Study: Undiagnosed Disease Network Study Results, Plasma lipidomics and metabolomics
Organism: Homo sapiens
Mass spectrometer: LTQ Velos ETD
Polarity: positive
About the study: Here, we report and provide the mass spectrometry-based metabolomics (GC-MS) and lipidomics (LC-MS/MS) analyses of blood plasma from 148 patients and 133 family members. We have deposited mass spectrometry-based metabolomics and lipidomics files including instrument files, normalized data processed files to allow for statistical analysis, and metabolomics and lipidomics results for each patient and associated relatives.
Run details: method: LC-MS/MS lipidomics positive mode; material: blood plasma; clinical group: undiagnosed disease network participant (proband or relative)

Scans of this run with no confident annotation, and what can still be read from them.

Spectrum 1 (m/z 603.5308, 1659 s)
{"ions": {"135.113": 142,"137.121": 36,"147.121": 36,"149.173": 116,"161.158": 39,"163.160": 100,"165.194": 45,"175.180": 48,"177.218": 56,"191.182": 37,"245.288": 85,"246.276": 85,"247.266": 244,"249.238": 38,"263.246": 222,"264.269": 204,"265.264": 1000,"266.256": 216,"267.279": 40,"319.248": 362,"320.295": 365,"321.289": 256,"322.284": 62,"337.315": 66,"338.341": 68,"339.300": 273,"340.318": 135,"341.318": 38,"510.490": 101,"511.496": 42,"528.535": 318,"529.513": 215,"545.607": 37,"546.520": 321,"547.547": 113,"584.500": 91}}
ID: Ion formula C39H71O4+; adduct and structure open. This scan alone may not settle the call.

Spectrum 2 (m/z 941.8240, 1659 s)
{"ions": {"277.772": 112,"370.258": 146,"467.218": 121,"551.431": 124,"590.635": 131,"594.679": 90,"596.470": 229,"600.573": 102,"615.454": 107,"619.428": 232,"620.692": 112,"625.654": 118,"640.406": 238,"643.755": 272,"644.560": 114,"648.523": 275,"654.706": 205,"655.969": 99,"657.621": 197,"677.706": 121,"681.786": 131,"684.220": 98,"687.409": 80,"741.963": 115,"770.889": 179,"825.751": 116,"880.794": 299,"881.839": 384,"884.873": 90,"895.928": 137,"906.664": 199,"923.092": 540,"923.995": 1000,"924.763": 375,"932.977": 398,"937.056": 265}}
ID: Best ion formula, uncertain: C59H109N2O6+. Another ion of the same compound would help confirm this.

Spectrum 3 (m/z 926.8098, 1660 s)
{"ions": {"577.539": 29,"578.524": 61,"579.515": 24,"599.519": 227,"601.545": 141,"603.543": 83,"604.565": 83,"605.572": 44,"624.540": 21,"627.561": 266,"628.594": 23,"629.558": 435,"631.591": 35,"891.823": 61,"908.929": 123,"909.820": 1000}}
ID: Best ion formula, uncertain: C59H108NO6+. This scan alone may not settle the call.

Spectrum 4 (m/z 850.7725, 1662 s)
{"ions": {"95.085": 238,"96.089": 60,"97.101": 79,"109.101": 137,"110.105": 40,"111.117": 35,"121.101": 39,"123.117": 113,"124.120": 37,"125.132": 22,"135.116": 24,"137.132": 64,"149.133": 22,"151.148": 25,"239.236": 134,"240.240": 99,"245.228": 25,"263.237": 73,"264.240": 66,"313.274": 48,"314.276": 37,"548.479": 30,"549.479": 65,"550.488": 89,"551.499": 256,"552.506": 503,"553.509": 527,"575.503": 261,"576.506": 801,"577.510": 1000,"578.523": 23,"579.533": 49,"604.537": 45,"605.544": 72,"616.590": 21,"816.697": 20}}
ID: Ion formula C53H102NO6+; adduct and structure open. The selected precursor is its M+2 isotope peak.

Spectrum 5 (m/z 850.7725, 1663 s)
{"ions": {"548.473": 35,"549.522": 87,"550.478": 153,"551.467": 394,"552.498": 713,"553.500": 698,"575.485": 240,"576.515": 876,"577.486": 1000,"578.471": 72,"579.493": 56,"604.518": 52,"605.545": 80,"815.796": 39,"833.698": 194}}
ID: Best ion formula, uncertain: C53H102NO6+. The selected precursor is its M+2 isotope peak.

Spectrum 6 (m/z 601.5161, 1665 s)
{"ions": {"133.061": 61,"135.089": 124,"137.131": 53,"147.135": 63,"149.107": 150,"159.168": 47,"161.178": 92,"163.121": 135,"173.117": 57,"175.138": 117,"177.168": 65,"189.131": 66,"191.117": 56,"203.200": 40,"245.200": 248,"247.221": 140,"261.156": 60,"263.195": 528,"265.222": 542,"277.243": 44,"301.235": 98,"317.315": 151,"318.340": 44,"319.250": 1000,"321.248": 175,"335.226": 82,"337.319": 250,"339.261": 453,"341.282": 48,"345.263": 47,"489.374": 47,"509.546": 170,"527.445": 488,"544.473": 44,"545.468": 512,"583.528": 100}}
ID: Best ion formula, uncertain: C39H69O4+. This scan alone may not settle the call.

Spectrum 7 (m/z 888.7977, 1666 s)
{"ions": {"589.599": 1000,"590.311": 24,"591.554": 727,"601.565": 941,"603.553": [212, "C36H75O6+"],"853.823": 78,"871.800": [595, "C56H105NO5+•"]}}
ID: Best ion formula, uncertain: C56H106NO6+. (p = 0.85)

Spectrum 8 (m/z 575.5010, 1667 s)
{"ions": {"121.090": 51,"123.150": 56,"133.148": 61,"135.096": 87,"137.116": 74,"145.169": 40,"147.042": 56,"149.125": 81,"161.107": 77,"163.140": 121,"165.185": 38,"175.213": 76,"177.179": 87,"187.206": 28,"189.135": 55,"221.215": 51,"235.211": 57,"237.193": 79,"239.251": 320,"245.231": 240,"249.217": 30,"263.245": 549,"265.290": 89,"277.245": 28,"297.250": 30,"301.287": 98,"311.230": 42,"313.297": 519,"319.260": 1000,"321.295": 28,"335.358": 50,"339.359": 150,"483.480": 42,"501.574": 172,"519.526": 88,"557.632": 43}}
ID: Ion formula C37H67O4+; adduct and structure open. This scan alone may not settle the call. Some main peaks are unassigned, so the spectrum may be mixed.

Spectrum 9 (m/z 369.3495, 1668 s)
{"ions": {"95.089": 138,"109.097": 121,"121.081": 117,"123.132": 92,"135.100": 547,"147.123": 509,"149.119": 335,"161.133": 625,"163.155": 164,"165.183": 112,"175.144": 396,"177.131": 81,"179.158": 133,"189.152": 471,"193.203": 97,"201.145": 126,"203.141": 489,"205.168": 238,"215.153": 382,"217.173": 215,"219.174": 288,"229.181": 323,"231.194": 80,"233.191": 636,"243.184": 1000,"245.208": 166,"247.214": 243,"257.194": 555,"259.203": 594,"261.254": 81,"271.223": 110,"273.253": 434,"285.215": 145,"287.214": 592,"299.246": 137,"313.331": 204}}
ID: Ion formula C27H45+; adduct and structure open. This scan alone may not settle the call. Some main peaks are unassigned, so the spectrum may be mixed.

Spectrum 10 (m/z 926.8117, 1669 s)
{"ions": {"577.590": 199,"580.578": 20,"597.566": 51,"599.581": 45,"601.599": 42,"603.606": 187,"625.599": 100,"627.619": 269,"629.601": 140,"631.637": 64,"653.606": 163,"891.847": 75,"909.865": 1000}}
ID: Ion formula C59H108NO6+; adduct and structure open. This scan alone may not settle the call.

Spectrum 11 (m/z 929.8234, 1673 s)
{"ions": {"91.054": [172, "C7H7+"],"93.070": [240, "C7H9+"],"95.085": [652, "C7H11+"],"97.101": [247, "C7H13+"],"109.101": [380, "C8H13+"],"121.101": [495, "C9H13+"],"123.117": [277, "C9H15+"],"128.140": 159,"133.102": 232,"135.117": [250, "C10H15+"],"147.921": 166,"333.278": [1000, "C22H37O2+"],"334.283": 685,"335.291": [207, "C17H39N2O4+"],"339.294": 315,"340.290": 265,"415.190": 172,"458.138": 189,"578.519": 278,"579.529": 586,"601.519": [275, "C39H69O4+"],"603.531": 194,"605.541": 378,"606.542": [300, "C38H72NO4+"],"623.497": [273, "C36H67N2O6+"],"625.512": [200, "C36H69N2O6+"],"627.535": [355, "C41H71O4+"],"628.526": [173, "C40H70NO4+"],"629.539": [298, "C40H71NO4+•"],"630.547": 357,"632.566": 260,"645.488": 382,"649.510": 221,"673.512": 518,"767.911": 155,"908.870": 157}}
ID: Best ion formula, uncertain: C58H109N2O6+. (p = 0.54)

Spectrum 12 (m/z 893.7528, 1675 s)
{"ions": {"589.560": 87,"591.618": 100,"592.562": 22,"597.561": [58, "C41H73O2+"],"601.589": 81,"609.568": 63,"611.576": [954, "C42H75O2+"],"612.609": 121,"613.571": 801,"614.563": 94,"623.555": [1000, "C37H76NaO5+"],"624.544": 139,"625.557": 142,"637.576": [89, "C40H77O5+"]}}
ID: C56H102NaO6+; most likely C56H102O6 as [M+Na]+. No structure assigned. Likely class: Glycerolipids. This scan alone may not settle the call. (p = 0.89)

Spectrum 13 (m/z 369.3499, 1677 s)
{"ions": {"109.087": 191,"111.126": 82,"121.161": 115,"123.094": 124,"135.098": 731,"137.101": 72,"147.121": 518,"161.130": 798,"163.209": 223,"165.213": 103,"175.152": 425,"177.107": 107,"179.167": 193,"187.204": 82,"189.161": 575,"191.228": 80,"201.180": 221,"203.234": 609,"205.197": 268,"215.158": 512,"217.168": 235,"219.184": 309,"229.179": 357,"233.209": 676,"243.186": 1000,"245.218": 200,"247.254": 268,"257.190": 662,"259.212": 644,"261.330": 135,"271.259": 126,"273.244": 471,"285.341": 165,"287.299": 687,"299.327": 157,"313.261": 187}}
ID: Best ion formula, uncertain: C27H45+. This scan alone may not settle the call. Some main peaks are unassigned, so the spectrum may be mixed.

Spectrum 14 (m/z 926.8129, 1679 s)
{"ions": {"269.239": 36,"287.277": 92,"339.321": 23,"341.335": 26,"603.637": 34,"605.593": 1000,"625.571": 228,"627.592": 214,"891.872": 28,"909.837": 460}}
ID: Best ion formula, uncertain: C59H108NO6+.

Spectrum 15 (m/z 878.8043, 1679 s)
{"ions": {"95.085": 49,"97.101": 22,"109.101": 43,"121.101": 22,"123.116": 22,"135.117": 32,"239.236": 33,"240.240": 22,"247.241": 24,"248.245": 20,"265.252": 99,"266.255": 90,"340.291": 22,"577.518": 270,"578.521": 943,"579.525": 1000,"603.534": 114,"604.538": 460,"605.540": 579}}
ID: Best ion formula, uncertain: C55H106NO6+. The selected precursor is its M+2 isotope peak.

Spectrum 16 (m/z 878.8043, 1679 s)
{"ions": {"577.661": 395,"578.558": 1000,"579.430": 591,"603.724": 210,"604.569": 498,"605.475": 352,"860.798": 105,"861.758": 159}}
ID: Best ion formula, uncertain: C55H106NO6+. The selected precursor is its M+2 isotope peak.
